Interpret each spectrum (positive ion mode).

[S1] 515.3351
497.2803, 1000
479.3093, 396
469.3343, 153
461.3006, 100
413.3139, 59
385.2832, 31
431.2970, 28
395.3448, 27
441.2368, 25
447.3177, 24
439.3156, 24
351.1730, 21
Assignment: Composition C31H47O6+; not identified further. This scan alone may not settle the call. Some main peaks are unassigned, so the spectrum may be mixed. Retention 5.0 min.

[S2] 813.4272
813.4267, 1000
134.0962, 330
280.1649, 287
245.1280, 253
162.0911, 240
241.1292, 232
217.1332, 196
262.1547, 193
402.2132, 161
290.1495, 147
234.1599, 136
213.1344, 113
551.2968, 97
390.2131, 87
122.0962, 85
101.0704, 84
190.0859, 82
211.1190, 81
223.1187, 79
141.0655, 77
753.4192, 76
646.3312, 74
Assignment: Best ion formula, uncertain: C43H57N8O8+. Confidence 0.54. Retention 5.2 min.
Peak formulas, by exact mass: 101.0704 C4H9N2O+; 122.0962 C8H12N+; 134.0962 C9H12N+; 141.0655 C6H9N2O2+; 162.0911 C10H12NO+; 190.0859 C11H12NO2+; 211.1190 C9H15N4O2+; 213.1344 C9H17N4O2+; 217.1332 C13H17N2O+; 223.1187 C10H15N4O2+; 234.1599 C13H20N3O+; 241.1292 C10H17N4O3+; 245.1280 C14H17N2O2+; 262.1547 C14H20N3O2+; 280.1649 C14H22N3O3+; 290.1495 C15H20N3O3+; 390.2131 C19H28N5O4+; 402.2132 C20H28N5O4+; 646.3312 C34H44N7O6+; 753.4192 C42H55N7O6+•; 813.4267 C43H57N8O8+ precursor

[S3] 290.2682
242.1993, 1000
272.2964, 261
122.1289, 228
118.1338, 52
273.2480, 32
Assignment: Best ion formula, uncertain: C16H36NO3+. This scan alone may not settle the call. Some main peaks are unassigned, so the spectrum may be mixed. Retention 5.2 min.

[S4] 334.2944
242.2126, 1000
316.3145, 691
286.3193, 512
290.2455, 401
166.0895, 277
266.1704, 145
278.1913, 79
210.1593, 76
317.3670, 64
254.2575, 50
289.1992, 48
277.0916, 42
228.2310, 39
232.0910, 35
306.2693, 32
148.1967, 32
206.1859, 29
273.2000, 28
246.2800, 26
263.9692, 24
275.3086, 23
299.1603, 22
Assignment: Best ion formula, uncertain: C18H40NO4+. This scan alone may not settle the call. Some main peaks are unassigned, so the spectrum may be mixed. Retention 5.2 min.

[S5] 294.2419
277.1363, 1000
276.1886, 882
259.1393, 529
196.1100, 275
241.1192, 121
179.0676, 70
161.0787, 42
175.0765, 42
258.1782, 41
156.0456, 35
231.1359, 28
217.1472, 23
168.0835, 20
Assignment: Composition C18H32NO2+; not identified further. This scan alone may not settle the call. Some main peaks are unassigned, so the spectrum may be mixed. Retention 5.1 min.

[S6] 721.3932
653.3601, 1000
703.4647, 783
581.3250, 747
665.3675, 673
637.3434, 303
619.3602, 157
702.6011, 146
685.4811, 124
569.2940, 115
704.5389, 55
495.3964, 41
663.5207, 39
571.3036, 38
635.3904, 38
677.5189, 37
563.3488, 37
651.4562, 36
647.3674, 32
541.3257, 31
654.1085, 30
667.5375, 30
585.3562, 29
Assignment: Best ion formula, uncertain: C43H53N4O6+. Retention 5.1 min.

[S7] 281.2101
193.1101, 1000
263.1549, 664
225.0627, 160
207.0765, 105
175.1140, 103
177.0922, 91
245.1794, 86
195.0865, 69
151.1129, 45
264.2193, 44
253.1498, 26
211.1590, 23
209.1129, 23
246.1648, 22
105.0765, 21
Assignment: Composition C17H29O3+; not identified further. This scan alone may not settle the call. Some main peaks are unassigned, so the spectrum may be mixed. Retention 5.0 min.

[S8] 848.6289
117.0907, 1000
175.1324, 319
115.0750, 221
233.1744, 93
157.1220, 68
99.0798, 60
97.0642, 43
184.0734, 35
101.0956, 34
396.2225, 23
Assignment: [M+NH4]+ of C42H86O15, probably CC(O)COC(C)COC(C)COC(C)COC(C)COC(C)COC(C)COC(C)COC(C)COC(C)COC(C)COC(C)COC(C)COC(C)CO. Likely class: Organooxygen compounds. Confidence 0.78. Retention 5.2 min.
Chance of each structure for C42H86O15 [M+NH4]+: CC(O)COC(C)COC(C)COC(C)COC(C)COC(C)COC(C)COC(C)COC(C)COC(C)COC(C)COC(C)COC(C)COC(C)CO, p=0.78; something else, p=0.22
Peak formulas, by exact mass: 97.0642 C6H9O+; 99.0798 C6H11O+; 115.0750 C6H11O2+; 117.0907 C6H13O2+; 157.1220 C9H17O2+; 175.1324 C9H19O3+; 233.1744 C12H25O4+

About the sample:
Source given for the study: soil microbial community
Mass spectrometer: LTQ Orbitrap Velos Pro
Time: 90 min after wet-up
Treatment: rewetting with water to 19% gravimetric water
Material: arid grassland soil
Method: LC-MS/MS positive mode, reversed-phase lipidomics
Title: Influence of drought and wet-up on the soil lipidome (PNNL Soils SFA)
